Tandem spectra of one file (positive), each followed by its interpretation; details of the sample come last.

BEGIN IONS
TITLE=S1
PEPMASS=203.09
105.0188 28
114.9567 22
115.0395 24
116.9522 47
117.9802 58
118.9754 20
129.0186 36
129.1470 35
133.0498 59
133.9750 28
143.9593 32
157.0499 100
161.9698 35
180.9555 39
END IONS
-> Fragments with one fitting formula: 115.0395 C5H7O3+, 105.0188 C3H5O4+. Formula: undetermined. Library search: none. Observed at 4196 s.

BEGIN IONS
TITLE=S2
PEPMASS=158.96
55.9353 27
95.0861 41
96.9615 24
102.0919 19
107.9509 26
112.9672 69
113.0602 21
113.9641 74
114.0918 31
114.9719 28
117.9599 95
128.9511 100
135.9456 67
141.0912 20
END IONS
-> Likely inorganic or metal-containing ion. Observed at 4200 s.

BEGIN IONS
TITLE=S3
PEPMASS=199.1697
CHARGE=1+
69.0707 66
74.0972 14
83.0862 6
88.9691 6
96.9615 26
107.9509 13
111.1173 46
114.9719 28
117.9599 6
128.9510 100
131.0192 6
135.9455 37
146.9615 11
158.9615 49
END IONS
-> Fragments with one fitting formula: 111.1173 C8H15+, 83.0862 C6H11+, 69.0707 C5H9+. Formula: undetermined. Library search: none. Observed at 4196 s.

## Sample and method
Species: Aspergillus aculeatus
Instrument: Q Exactive
Study: FAC-MS A terreus
